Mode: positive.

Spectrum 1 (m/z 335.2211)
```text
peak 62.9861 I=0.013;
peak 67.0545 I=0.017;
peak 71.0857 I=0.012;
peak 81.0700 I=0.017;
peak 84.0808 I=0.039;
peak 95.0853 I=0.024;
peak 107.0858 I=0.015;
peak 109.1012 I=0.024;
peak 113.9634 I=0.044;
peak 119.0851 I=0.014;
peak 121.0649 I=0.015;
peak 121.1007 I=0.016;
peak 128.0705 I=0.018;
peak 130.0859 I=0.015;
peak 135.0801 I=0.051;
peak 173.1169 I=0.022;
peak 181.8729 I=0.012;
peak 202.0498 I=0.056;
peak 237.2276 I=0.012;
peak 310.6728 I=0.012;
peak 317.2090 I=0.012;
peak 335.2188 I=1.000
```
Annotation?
Losses from the precursor: H2O to 317.2090. By mass alone: 109.1012 C8H13+, 107.0858 C8H11+, 95.0853 C7H11+, 84.0808 C5H10N+, 81.0700 C6H9+, 71.0857 C5H11+, 67.0545 C5H7+. Commonly read as 84.0808 (lysine or pipecolate immonium), though other structures fit. Elutes at 4.6 min.

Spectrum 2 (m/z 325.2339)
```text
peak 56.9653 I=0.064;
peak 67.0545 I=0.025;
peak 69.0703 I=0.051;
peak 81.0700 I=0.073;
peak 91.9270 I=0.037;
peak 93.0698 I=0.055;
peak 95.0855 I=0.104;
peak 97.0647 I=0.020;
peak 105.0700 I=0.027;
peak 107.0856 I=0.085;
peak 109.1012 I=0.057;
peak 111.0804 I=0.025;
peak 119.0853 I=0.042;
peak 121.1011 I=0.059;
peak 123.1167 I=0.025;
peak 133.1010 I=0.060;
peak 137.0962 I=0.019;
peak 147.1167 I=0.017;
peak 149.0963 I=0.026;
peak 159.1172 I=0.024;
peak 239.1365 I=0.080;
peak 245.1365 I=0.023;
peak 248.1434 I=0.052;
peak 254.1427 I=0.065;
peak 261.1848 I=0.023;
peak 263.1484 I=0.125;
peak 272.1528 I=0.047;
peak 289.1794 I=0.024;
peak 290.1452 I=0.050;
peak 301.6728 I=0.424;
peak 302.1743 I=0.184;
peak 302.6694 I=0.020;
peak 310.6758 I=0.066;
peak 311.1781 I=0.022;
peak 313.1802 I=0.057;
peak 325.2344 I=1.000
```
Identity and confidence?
Composition C17H34NaO4+; not identified further. This ion alone may not settle the call. Elutes at 4.7 min.

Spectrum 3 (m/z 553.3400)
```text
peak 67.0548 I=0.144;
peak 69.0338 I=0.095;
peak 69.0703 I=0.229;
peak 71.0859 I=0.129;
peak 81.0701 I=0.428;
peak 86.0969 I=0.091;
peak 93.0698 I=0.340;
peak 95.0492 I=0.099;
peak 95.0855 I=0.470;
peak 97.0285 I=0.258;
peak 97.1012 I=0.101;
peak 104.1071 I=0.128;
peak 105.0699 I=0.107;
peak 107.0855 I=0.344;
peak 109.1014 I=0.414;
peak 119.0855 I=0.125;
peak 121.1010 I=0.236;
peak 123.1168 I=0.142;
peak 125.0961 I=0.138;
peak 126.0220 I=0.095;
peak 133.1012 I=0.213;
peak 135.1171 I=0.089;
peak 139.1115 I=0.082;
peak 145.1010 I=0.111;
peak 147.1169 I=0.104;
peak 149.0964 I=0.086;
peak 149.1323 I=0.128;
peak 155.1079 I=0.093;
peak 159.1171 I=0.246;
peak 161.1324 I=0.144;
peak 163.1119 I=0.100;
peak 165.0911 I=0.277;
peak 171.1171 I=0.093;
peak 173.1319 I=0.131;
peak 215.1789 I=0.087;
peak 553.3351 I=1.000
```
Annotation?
By mass alone: 171.1171 C13H15+, 161.1324 C12H17+, 159.1171 C12H15+, 155.1079 C9H15O2+, 149.1323 C11H17+, 147.1169 C11H15+, 145.1010 C11H13+, 135.1171 C10H15+, 133.1012 C10H13+, 123.1168 C9H15+, 119.0855 C9H11+, 109.1014 C8H13+, 107.0855 C8H11+, 105.0699 C8H9+, 104.1071 C5H14NO+, 97.1012 C7H13+, 95.0855 C7H11+, 93.0698 C7H9+, 86.0969 C5H12N+, 81.0701 C6H9+, 71.0859 C5H11+, 69.0703 C5H9+, 67.0548 C5H7+. Commonly read as 104.1071 (choline), 86.0969 (leucine or isoleucine immonium), though other structures fit. Elutes at 4.7 min.

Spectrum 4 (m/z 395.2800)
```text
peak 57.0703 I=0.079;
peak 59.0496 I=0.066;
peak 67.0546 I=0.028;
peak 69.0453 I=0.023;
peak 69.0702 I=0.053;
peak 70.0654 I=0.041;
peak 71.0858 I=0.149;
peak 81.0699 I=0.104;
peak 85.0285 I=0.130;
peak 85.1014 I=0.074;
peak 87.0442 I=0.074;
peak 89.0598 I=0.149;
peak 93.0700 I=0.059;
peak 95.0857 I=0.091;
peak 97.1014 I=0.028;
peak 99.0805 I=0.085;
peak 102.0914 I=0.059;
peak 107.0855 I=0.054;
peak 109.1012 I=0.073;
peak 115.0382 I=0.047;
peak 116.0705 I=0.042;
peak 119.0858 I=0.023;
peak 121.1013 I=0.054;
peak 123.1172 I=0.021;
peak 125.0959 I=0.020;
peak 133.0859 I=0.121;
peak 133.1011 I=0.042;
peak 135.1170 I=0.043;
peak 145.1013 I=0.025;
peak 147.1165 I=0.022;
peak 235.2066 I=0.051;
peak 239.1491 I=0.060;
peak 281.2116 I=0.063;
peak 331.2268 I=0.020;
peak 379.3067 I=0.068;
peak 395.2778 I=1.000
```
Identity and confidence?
By mass alone: 145.1013 C11H13+, 135.1170 C10H15+, 133.1011 C10H13+, 123.1172 C9H15+, 119.0858 C9H11+, 116.0705 C5H10NO2+, 109.1012 C8H13+, 107.0855 C8H11+, 97.1014 C7H13+, 95.0857 C7H11+, 93.0700 C7H9+, 89.0598 C4H9O2+, 87.0442 C4H7O2+, 85.1014 C6H13+, 85.0285 C4H5O2+, 81.0699 C6H9+, 71.0858 C5H11+, 70.0654 C4H8N+, 69.0702 C5H9+, 69.0453 C3H5N2+, 67.0546 C5H7+, 59.0496 C3H7O+, 57.0703 C4H9+. Commonly read as 89.0598 (polyethylene glycol unit), 70.0654 (proline immonium), though other structures fit. Elutes at 5.1 min.

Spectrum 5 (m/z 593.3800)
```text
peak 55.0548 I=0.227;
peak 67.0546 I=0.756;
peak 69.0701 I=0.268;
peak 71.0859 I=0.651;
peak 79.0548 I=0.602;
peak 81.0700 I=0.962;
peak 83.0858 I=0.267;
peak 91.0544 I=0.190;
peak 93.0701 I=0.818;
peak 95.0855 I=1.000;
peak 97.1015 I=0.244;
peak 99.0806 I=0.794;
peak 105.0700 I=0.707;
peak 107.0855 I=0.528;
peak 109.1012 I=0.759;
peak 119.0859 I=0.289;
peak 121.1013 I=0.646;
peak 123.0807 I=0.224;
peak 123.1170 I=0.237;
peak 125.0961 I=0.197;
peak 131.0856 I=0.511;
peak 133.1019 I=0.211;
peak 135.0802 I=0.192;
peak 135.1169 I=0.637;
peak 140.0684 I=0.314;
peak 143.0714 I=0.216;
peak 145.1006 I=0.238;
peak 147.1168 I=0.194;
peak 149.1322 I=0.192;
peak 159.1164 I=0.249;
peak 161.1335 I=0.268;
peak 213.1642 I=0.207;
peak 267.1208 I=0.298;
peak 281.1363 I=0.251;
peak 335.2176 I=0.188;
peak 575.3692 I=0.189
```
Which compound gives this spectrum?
Losses from the precursor: H2O to 575.3692. By mass alone: 161.1335 C12H17+, 149.1322 C11H17+, 147.1168 C11H15+, 135.1169 C10H15+, 133.1019 C10H13+, 131.0856 C10H11+, 123.1170 C9H15+, 119.0859 C9H11+, 109.1012 C8H13+, 107.0855 C8H11+, 105.0700 C8H9+, 97.1015 C7H13+, 95.0855 C7H11+, 93.0701 C7H9+, 91.0544 C7H7+, 83.0858 C6H11+, 81.0700 C6H9+, 79.0548 C6H7+, 71.0859 C5H11+, 69.0701 C5H9+, 67.0546 C5H7+, 55.0548 C4H7+. Commonly read as 91.0544 (benzyl or tropylium), though other structures fit. Formula candidates: C32H53N2O8+ (score 0.37, explains 96%). Elutes at 5.1 min.

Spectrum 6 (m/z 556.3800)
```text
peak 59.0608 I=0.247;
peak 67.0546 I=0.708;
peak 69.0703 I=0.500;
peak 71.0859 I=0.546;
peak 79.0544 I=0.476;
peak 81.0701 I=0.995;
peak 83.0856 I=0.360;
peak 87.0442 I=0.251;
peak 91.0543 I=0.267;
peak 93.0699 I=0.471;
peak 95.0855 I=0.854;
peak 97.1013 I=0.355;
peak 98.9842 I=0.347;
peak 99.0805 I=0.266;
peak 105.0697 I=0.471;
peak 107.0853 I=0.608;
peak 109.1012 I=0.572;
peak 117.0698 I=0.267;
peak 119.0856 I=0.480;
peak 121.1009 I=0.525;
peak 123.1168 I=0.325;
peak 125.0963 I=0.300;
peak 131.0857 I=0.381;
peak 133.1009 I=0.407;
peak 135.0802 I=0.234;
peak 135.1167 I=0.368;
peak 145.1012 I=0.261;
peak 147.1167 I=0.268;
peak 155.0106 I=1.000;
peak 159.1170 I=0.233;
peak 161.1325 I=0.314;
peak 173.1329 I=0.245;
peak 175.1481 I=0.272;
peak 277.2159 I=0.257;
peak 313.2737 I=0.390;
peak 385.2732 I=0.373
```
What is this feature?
C30H54NO8+; most likely C30H50O8 as [M+NH4]+. No structure assigned. Confidence 0.73. Elutes at 5.2 min.
Assigned peaks: 67.0546 C5H7+; 69.0703 C5H9+; 71.0859 C5H11+; 79.0544 C6H7+; 81.0701 C6H9+; 83.0856 C6H11+; 87.0442 C4H7O2+; 91.0543 C7H7+; 93.0699 C7H9+; 95.0855 C7H11+; 97.1013 C7H13+; 99.0805 C6H11O+; 105.0697 C8H9+; 107.0853 C8H11+; 109.1012 C8H13+; 117.0698 C9H9+; 119.0856 C9H11+; 123.1168 C9H15+; 125.0963 C8H13O+; 131.0857 C10H11+; 133.1009 C10H13+; 135.0802 C9H11O+; 135.1167 C10H15+; 145.1012 C11H13+; 147.1167 C11H15+; 159.1170 C12H15+; 161.1325 C12H17+; 173.1329 C13H17+; 175.1481 C13H19+; 277.2159 C18H29O2+; 313.2737 C19H37O3+
Ranked candidates for C30H50O8 [M+NH4]+: CCC(O)C(C)C1OC1CC(C)C=CC=C(C)C1OC(=O)CC(O)CCC(C)(O)C(OC(C)=O)CCC1C (0.09); 5-O-mycarosyltylactone, CCC1CC(C)C(=O)C=CC(C)=CC(C)C(CC)OC(=O)CC(O)C(C)C1OC1CC(C)(O)C(O)C(C)O1 (0.04); other (0.87)

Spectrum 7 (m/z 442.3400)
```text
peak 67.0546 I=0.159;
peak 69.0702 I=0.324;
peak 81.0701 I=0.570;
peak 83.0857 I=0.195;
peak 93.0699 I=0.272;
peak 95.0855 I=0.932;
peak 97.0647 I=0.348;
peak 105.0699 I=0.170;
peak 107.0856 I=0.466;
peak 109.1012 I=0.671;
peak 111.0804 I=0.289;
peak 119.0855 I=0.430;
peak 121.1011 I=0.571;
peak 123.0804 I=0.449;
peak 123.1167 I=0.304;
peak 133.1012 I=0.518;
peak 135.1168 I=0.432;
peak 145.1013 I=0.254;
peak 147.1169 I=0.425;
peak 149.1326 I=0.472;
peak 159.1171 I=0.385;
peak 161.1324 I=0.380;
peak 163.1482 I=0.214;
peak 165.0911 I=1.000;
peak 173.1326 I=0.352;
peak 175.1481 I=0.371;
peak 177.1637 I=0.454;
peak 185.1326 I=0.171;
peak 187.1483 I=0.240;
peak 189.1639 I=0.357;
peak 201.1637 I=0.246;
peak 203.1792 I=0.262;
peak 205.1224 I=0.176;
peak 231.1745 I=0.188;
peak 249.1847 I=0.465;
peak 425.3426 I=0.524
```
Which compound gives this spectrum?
Tentative composition C29H45O3+. What was isolated is the M+1 isotope of that ion. Confidence 0.59. Elutes at 5.2 min.

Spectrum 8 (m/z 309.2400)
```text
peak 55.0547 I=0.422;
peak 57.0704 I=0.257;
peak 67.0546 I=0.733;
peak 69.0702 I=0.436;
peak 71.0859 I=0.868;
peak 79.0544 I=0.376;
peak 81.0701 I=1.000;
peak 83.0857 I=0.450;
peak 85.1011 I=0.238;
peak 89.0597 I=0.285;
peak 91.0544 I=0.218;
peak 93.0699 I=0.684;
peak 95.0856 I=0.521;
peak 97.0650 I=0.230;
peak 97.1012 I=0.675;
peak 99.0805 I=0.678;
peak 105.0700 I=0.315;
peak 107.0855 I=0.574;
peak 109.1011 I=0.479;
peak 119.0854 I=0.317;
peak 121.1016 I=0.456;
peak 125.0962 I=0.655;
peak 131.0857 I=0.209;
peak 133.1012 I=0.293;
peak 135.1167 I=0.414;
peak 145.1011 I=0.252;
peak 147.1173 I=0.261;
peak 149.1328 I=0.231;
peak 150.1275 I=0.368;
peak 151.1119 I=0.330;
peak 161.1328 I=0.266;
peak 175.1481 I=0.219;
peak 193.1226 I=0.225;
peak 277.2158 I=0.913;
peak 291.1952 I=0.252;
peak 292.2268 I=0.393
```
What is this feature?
A weak lead: FA 18:3;O methyl ester, C19H32O3, [M+H]+. Confidence 0.62. Elutes at 5.2 min.
Assigned peaks: 55.0547 C4H7+; 57.0704 C4H9+; 67.0546 C5H7+; 69.0702 C5H9+; 71.0859 C5H11+; 79.0544 C6H7+; 81.0701 C6H9+; 83.0857 C6H11+; 85.1011 C6H13+; 91.0544 C7H7+; 93.0699 C7H9+; 95.0856 C7H11+; 97.0650 C6H9O+; 97.1012 C7H13+; 99.0805 C6H11O+; 105.0700 C8H9+; 107.0855 C8H11+; 109.1011 C8H13+; 119.0854 C9H11+; 125.0962 C8H13O+; 131.0857 C10H11+; 133.1012 C10H13+; 135.1167 C10H15+; 145.1011 C11H13+; 147.1173 C11H15+; 149.1328 C11H17+; 151.1119 C10H15O+; 161.1328 C12H17+; 175.1481 C13H19+; 193.1226 C12H17O2+; 277.2158 C18H29O2+ (loss of CH4O)

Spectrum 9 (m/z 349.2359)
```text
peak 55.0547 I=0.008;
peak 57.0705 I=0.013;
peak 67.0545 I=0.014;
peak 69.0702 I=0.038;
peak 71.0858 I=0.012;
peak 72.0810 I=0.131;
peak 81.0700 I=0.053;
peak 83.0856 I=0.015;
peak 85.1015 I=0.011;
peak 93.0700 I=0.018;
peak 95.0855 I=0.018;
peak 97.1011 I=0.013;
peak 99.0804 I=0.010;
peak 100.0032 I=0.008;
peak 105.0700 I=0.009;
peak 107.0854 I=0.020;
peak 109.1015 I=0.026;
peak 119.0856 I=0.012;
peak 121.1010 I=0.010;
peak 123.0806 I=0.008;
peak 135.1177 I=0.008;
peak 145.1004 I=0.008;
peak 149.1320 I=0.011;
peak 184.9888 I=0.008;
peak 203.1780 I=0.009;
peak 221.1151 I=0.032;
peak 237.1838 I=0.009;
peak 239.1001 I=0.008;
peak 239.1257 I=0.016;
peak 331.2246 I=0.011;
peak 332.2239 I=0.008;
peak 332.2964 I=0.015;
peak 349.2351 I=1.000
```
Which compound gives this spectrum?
Tentative composition C19H34NaO4+. This scan alone may not settle the call. Confidence 0.72. Elutes at 5.2 min.
Assigned peaks: 55.0547 C4H7+; 57.0705 C4H9+; 67.0545 C5H7+; 69.0702 C5H9+; 71.0858 C5H11+; 81.0700 C6H9+; 83.0856 C6H11+; 85.1015 C6H13+; 93.0700 C7H9+; 95.0855 C7H11+; 97.1011 C7H13+; 99.0804 C6H11O+; 105.0700 C8H9+; 107.0854 C8H11+; 109.1015 C8H13+; 119.0856 C9H11+; 123.0806 C8H11O+; 135.1177 C10H15+; 145.1004 C11H13+; 149.1320 C11H17+; 221.1151 C11H18NaO3+; 239.1257 C11H20NaO4+; 331.2246 C19H32NaO3+ (loss of H2O); 349.2351 C19H34NaO4+ (precursor)

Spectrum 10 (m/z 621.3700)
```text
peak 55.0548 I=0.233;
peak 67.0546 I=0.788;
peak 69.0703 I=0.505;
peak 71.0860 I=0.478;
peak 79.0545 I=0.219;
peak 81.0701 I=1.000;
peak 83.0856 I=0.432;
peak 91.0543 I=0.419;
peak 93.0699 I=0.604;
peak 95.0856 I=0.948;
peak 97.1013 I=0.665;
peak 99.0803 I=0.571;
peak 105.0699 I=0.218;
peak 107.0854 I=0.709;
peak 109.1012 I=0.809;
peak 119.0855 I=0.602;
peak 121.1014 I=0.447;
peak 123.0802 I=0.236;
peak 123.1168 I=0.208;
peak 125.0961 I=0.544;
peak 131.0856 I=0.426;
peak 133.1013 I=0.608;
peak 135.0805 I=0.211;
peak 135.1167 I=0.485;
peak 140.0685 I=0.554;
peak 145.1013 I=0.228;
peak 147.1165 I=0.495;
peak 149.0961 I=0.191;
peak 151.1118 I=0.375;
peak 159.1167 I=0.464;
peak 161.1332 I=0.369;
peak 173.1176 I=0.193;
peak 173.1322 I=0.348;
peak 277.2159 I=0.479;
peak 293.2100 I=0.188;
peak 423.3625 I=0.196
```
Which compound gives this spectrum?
Tentative composition C36H54NaO7+. This ion alone may not settle the call. Confidence 0.79. Elutes at 5.2 min.
Assigned peaks: 55.0548 C4H7+; 67.0546 C5H7+; 69.0703 C5H9+; 71.0860 C5H11+; 79.0545 C6H7+; 81.0701 C6H9+; 83.0856 C6H11+; 91.0543 C7H7+; 93.0699 C7H9+; 95.0856 C7H11+; 97.1013 C7H13+; 99.0803 C6H11O+; 105.0699 C8H9+; 107.0854 C8H11+; 109.1012 C8H13+; 119.0855 C9H11+; 123.0802 C8H11O+; 123.1168 C9H15+; 125.0961 C8H13O+; 131.0856 C10H11+; 133.1013 C10H13+; 135.0805 C9H11O+; 135.1167 C10H15+; 145.1013 C11H13+; 147.1165 C11H15+; 149.0961 C10H13O+; 151.1118 C10H15O+; 159.1167 C12H15+; 161.1332 C12H17+; 173.1176 C9H17O3+; 173.1322 C13H17+

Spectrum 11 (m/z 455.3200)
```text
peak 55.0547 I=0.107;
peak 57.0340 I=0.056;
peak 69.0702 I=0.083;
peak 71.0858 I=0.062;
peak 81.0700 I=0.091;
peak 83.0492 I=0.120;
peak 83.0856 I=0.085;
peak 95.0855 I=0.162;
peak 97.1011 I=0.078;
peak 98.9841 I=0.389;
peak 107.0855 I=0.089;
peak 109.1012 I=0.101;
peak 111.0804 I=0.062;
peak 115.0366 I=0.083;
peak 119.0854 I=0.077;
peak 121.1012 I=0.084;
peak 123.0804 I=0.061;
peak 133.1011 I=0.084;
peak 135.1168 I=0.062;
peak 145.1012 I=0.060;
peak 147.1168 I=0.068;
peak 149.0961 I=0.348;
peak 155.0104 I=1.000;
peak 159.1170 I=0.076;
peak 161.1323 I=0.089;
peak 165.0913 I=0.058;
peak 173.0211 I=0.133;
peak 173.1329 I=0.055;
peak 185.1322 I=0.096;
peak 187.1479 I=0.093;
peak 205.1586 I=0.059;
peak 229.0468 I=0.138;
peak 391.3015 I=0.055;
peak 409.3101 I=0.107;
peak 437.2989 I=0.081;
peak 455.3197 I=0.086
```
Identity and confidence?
By mass alone: 173.1329 C13H17+, 161.1323 C12H17+, 159.1170 C12H15+, 147.1168 C11H15+, 145.1012 C11H13+, 135.1168 C10H15+, 133.1011 C10H13+, 119.0854 C9H11+, 109.1012 C8H13+, 107.0855 C8H11+, 97.1011 C7H13+, 95.0855 C7H11+, 83.0856 C6H11+, 81.0700 C6H9+, 71.0858 C5H11+, 69.0702 C5H9+, 57.0340 C3H5O+, 55.0547 C4H7+. Elutes at 5.3 min.

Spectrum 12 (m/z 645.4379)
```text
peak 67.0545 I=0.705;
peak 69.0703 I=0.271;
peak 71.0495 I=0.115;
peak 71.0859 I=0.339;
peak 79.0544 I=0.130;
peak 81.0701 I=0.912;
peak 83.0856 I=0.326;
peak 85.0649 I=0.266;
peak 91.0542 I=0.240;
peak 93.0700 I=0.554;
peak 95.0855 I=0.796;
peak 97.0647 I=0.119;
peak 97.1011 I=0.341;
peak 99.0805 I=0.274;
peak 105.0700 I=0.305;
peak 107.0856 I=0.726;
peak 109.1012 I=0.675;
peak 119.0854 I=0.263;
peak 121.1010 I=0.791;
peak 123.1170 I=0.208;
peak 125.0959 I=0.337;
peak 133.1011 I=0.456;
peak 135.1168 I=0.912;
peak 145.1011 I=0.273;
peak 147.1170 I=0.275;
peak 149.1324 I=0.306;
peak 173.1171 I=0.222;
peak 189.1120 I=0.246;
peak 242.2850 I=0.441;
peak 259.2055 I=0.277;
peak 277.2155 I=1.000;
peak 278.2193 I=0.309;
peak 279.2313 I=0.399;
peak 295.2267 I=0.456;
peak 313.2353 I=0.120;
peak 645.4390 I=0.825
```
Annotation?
By mass alone: 149.1324 C11H17+, 147.1170 C11H15+, 145.1011 C11H13+, 135.1168 C10H15+, 133.1011 C10H13+, 123.1170 C9H15+, 119.0854 C9H11+, 109.1012 C8H13+, 107.0856 C8H11+, 105.0700 C8H9+, 97.1011 C7H13+, 95.0855 C7H11+, 93.0700 C7H9+, 91.0542 C7H7+, 83.0856 C6H11+, 81.0701 C6H9+, 79.0544 C6H7+, 71.0859 C5H11+, 69.0703 C5H9+, 67.0545 C5H7+. Commonly read as 91.0542 (benzyl or tropylium), though other structures fit. Elutes at 5.3 min.

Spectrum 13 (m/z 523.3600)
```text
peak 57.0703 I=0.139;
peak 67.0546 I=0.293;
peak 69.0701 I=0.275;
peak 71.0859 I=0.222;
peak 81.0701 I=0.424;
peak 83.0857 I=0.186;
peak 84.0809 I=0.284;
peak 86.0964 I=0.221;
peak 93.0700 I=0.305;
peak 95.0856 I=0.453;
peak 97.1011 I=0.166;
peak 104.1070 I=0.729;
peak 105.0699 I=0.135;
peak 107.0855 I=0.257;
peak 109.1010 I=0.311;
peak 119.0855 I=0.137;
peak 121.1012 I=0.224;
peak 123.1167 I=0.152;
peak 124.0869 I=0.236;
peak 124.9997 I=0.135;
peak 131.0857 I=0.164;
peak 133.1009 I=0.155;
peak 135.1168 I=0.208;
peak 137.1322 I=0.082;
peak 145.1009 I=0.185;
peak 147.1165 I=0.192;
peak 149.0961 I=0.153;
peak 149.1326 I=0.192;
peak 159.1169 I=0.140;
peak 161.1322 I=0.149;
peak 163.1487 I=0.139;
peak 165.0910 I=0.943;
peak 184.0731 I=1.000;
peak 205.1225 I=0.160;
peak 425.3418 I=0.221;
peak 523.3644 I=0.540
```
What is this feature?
By mass alone: 163.1487 C12H19+, 161.1322 C12H17+, 159.1169 C12H15+, 149.1326 C11H17+, 145.1009 C11H13+, 135.1168 C10H15+, 133.1009 C10H13+, 131.0857 C10H11+, 123.1167 C9H15+, 119.0855 C9H11+, 109.1010 C8H13+, 107.0855 C8H11+, 105.0699 C8H9+, 104.1070 C5H14NO+, 97.1011 C7H13+, 95.0856 C7H11+, 93.0700 C7H9+, 86.0964 C5H12N+, 84.0809 C5H10N+, 83.0857 C6H11+, 81.0701 C6H9+, 71.0859 C5H11+, 69.0701 C5H9+, 67.0546 C5H7+, 57.0703 C4H9+. Commonly read as 104.1070 (choline), 84.0809 (lysine or pipecolate immonium), though other structures fit. Elutes at 5.3 min.

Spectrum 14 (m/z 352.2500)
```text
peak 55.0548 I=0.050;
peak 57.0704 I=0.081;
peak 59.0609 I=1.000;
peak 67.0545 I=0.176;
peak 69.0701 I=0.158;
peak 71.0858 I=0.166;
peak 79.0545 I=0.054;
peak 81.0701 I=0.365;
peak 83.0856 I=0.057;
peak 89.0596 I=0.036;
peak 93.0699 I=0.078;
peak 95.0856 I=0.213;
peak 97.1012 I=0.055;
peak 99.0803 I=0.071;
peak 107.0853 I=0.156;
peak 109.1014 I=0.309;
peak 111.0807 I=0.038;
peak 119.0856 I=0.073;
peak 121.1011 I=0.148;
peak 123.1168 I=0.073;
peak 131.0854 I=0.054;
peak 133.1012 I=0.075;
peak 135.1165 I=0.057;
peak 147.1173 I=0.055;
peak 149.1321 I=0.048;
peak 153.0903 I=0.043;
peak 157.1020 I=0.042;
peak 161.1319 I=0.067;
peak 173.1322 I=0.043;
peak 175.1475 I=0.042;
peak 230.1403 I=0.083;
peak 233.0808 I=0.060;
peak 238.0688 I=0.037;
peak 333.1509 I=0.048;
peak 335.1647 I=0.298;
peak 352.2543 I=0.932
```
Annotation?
By mass alone: 147.1173 C11H15+, 135.1165 C10H15+, 133.1012 C10H13+, 131.0854 C10H11+, 123.1168 C9H15+, 119.0856 C9H11+, 109.1014 C8H13+, 107.0853 C8H11+, 97.1012 C7H13+, 95.0856 C7H11+, 93.0699 C7H9+, 83.0856 C6H11+, 81.0701 C6H9+, 79.0545 C6H7+, 71.0858 C5H11+, 69.0701 C5H9+, 67.0545 C5H7+, 59.0609 C2H7N2+, 57.0704 C4H9+, 55.0548 C4H7+. Formula candidates: C21H30N5+ (score 0.12, explains 90%). Elutes at 5.3 min.

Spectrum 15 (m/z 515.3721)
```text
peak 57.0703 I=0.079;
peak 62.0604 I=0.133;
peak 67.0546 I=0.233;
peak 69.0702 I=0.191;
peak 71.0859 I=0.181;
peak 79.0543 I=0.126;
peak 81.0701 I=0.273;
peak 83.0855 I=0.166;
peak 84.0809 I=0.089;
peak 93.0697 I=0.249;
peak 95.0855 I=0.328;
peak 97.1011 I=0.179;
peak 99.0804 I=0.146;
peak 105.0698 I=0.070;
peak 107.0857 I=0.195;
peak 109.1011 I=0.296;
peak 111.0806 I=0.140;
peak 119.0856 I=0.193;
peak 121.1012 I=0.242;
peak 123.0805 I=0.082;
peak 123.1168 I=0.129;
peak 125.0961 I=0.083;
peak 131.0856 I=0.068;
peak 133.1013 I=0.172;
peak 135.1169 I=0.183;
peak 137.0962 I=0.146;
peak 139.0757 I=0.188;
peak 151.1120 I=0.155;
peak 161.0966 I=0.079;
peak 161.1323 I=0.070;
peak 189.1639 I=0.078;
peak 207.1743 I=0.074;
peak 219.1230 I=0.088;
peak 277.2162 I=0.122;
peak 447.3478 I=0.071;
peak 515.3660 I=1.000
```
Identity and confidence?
By mass alone: 161.1323 C12H17+, 135.1169 C10H15+, 133.1013 C10H13+, 131.0856 C10H11+, 123.1168 C9H15+, 119.0856 C9H11+, 109.1011 C8H13+, 107.0857 C8H11+, 105.0698 C8H9+, 97.1011 C7H13+, 95.0855 C7H11+, 93.0697 C7H9+, 84.0809 C5H10N+, 83.0855 C6H11+, 81.0701 C6H9+, 79.0543 C6H7+, 71.0859 C5H11+, 69.0702 C5H9+, 67.0546 C5H7+, 62.0604 C2H8NO+, 57.0703 C4H9+. Commonly read as 84.0809 (lysine or pipecolate immonium), though other structures fit. Elutes at 5.3 min.

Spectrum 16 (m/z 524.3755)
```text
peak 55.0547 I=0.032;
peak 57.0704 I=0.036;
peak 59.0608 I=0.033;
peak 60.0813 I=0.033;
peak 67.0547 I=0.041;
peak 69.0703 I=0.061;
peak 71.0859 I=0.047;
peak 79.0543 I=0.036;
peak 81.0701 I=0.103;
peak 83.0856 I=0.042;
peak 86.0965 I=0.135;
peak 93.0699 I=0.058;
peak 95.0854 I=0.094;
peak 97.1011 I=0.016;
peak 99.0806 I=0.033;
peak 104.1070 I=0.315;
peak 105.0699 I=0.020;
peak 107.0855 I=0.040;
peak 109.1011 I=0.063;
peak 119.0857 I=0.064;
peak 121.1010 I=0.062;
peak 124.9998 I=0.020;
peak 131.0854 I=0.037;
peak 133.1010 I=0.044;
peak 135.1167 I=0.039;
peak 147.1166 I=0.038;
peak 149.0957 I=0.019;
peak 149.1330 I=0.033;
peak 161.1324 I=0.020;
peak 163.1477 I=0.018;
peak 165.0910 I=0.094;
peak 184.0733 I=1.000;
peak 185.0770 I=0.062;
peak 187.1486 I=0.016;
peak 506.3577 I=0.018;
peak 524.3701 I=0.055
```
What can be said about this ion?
Tentative composition C26H55NO7P+. This scan alone may not settle the call. Confidence 0.85. Elutes at 5.4 min.
Assigned peaks: 67.0547 C5H7+; 69.0703 C5H9+; 71.0859 C5H11+; 81.0701 C6H9+; 83.0856 C6H11+; 86.0965 C5H12N+; 93.0699 C7H9+; 95.0854 C7H11+; 104.1070 C5H14NO+; 109.1011 C8H13+; 119.0857 C9H11+; 133.1010 C10H13+; 165.0910 C10H13O2+; 184.0733 C5H15NO4P+; 524.3701 C26H55NO7P+ (precursor)

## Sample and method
Organism or sample type: Mus musculus
MS platform: Q Exactive
Preparation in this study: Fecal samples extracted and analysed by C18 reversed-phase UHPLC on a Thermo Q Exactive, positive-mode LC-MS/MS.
Strain: C57BL/6N
Material: feces
Time: before sleep disruption
Medium: regular chow diet
Latitude and longitude as deposited: 42.06 N, 87.67 W
Method: C18 RP UHPLC, Q Exactive, positive mode
Treatment: sleep disruption
Data set: ONR MouseStudy
